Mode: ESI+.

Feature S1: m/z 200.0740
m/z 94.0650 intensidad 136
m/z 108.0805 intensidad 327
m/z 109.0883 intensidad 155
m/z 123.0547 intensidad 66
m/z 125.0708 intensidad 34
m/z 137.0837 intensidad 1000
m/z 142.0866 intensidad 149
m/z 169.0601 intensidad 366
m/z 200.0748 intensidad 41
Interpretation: Fragments with one fitting formula: 142.0866 C7H12NO2+, 108.0805 C7H10N+, 94.0650 C6H8N+. Formula: undetermined. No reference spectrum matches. RT = 7.7 min

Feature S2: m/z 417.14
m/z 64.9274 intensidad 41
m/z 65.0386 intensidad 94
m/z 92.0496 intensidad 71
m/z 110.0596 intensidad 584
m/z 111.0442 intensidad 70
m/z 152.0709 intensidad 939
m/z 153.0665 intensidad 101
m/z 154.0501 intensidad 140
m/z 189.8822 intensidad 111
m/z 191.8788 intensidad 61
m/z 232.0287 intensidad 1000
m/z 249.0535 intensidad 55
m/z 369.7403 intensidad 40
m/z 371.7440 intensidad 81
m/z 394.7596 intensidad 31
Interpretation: Fragments with one fitting formula: 154.0501 C7H8NO3+, 153.0665 C7H9N2O2+, 152.0709 C8H10NO2+, 111.0442 C6H7O2+, 110.0596 C6H8NO+, 92.0496 C6H6N+, 65.0386 C5H5+. Formula: undetermined. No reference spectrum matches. RT = 7.2 min

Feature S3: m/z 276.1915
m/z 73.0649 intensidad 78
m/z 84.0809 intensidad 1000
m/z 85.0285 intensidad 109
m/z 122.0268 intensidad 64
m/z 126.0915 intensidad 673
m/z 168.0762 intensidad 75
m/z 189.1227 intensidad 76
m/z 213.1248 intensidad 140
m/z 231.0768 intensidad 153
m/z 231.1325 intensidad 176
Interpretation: Fragments with one fitting formula: 126.0915 C7H12NO+, 85.0285 C4H5O2+, 84.0809 C5H10N+, 73.0649 C4H9O+. Often a marker: 84.0809 (lysine or pipecolate immonium); isomers are possible. Formula: undetermined. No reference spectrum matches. RT = 7.7 min

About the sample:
Species: Homo sapiens
Instrument: Q Exactive
Study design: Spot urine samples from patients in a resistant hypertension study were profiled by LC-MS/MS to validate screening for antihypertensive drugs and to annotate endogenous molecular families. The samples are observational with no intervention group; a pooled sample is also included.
Run details: extract: chloroform/methanol/water (1:3:1); smoking: NonSmoker; clinical group: resistant hypertension patients; material: urine; method: pHILIC, Q Exactive, positive mode MS/MS
Dataset: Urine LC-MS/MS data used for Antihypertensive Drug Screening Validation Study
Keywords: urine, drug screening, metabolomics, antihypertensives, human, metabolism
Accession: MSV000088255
